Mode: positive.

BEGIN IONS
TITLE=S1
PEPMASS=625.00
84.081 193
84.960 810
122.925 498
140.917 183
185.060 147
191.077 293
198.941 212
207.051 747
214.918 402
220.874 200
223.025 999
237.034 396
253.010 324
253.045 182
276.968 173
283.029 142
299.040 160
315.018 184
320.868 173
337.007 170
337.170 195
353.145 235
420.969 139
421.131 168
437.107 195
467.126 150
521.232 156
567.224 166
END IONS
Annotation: Likely inorganic or metal-containing ion. A better scan would help confirm this. Retention time: 0.4 min.

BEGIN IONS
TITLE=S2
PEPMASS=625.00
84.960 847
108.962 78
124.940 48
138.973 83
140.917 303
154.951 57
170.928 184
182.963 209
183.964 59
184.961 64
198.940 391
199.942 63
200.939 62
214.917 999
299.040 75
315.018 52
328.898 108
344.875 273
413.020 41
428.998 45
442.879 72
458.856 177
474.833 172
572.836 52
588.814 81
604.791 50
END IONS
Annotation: Likely inorganic or metal-containing ion. Retention time: 0.4 min.

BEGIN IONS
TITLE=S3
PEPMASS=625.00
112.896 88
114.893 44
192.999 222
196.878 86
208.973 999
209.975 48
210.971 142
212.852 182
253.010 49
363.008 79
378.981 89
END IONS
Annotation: Likely inorganic or metal-containing ion. Retention time: 0.4 min.

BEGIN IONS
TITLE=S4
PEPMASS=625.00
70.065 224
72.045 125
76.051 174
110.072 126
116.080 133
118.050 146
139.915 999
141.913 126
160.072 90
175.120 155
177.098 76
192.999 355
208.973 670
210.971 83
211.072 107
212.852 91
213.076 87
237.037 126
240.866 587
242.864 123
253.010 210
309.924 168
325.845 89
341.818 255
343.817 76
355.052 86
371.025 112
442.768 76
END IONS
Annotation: Likely inorganic or metal-containing ion. A better scan would help confirm this. Retention time: 0.4 min.

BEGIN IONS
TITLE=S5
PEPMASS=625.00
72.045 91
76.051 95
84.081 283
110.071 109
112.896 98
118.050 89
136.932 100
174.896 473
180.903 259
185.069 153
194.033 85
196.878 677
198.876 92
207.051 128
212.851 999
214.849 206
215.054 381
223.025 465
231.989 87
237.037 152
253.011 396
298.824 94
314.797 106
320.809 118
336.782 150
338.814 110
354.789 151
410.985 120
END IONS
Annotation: Likely inorganic or metal-containing ion. A better scan would help confirm this. Retention time: 0.4 min.

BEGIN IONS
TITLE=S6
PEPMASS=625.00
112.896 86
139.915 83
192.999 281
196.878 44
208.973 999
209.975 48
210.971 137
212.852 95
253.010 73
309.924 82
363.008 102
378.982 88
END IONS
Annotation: Likely inorganic or metal-containing ion. Retention time: 0.4 min.

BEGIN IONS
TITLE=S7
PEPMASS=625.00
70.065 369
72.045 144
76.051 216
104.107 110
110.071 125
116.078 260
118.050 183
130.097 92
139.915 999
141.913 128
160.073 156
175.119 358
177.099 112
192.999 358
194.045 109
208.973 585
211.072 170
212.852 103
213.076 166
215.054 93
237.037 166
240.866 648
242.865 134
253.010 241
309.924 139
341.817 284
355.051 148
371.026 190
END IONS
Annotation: Likely inorganic or metal-containing ion. A better scan would help confirm this. Retention time: 0.4 min.

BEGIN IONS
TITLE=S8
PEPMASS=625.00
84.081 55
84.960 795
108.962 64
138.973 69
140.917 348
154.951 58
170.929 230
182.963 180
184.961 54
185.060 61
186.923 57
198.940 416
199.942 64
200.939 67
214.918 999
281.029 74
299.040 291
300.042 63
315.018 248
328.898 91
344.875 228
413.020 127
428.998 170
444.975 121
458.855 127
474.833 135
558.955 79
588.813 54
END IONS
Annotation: Likely inorganic or metal-containing ion. Retention time: 0.4 min.

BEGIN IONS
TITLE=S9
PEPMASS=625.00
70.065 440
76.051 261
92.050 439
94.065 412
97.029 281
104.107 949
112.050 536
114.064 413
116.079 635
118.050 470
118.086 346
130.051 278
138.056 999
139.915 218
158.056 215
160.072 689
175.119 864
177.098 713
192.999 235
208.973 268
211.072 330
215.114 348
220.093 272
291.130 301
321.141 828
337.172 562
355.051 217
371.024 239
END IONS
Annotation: Likely inorganic or metal-containing ion. A better scan would help confirm this. Retention time: 0.5 min.

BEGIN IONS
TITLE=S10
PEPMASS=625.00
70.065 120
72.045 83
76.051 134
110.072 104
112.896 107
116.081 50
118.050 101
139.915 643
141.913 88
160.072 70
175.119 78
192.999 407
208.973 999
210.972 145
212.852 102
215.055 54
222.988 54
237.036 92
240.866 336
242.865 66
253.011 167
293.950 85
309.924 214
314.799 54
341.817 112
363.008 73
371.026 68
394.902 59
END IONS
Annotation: Likely inorganic or metal-containing ion. Retention time: 0.4 min.

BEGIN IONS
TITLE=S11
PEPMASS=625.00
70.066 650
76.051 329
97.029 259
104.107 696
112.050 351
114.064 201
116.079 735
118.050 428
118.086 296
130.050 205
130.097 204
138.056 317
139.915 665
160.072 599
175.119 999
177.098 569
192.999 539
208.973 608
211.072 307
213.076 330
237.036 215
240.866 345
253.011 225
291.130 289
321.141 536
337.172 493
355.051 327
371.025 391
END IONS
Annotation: Likely inorganic or metal-containing ion. A better scan would help confirm this. Retention time: 0.5 min.

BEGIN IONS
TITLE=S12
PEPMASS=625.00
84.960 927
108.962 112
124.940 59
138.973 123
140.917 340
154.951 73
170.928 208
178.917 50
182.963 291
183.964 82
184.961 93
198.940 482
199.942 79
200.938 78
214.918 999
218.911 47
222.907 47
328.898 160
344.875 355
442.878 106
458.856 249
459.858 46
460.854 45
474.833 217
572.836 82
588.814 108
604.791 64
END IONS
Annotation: Likely inorganic or metal-containing ion. Retention time: 0.4 min.

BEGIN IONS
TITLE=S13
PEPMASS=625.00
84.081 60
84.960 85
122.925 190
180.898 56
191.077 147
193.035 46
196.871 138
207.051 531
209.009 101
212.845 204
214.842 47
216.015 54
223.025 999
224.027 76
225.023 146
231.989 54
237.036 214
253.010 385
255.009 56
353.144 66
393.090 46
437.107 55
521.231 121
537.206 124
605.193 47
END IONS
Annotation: Likely inorganic or metal-containing ion. A better scan would help confirm this. Retention time: 0.4 min.

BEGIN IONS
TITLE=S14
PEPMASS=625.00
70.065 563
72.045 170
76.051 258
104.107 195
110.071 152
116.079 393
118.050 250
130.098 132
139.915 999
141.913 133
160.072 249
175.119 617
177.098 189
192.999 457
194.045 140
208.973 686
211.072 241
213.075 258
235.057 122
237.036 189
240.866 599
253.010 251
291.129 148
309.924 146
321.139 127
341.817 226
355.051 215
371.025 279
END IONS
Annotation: Likely inorganic or metal-containing ion. A better scan would help confirm this. Retention time: 0.4 min.

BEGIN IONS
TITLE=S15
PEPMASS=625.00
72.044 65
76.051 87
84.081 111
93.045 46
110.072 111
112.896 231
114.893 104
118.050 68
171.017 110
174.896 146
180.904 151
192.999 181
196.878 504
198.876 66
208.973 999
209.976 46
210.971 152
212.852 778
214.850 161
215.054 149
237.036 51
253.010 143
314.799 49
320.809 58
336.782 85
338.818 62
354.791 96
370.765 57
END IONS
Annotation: Likely inorganic or metal-containing ion. A better scan would help confirm this. Retention time: 0.4 min.

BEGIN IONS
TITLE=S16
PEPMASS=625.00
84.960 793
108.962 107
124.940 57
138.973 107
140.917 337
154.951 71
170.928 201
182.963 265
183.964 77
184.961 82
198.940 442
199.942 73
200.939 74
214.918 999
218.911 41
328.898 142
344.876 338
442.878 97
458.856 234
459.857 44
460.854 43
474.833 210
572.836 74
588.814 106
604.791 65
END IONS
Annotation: Likely inorganic or metal-containing ion. Retention time: 0.4 min.

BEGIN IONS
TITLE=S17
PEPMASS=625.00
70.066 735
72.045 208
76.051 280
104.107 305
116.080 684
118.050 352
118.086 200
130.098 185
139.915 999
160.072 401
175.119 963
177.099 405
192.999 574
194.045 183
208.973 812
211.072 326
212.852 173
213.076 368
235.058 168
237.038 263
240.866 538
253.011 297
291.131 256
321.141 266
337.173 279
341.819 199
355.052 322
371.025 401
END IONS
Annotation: Likely inorganic or metal-containing ion. A better scan would help confirm this. Retention time: 0.4 min.

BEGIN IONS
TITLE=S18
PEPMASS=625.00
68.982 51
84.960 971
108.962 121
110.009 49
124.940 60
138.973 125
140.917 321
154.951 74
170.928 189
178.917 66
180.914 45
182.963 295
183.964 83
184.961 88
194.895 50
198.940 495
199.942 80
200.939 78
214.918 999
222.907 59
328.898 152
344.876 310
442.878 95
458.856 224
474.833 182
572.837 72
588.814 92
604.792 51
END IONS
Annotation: Likely inorganic or metal-containing ion. Retention time: 0.4 min.

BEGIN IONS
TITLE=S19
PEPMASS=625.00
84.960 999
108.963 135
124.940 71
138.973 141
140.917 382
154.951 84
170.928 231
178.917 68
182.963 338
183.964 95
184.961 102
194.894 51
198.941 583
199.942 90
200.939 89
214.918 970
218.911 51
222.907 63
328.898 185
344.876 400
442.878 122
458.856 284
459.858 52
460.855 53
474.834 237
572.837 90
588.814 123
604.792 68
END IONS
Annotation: Likely inorganic or metal-containing ion. Retention time: 0.4 min.

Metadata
Source given for the study: cover crops
Material: root exudate
Setting: hydroponic
Method: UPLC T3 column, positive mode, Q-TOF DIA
Title: CoverCrop RootExudates LCMS/MS DIA
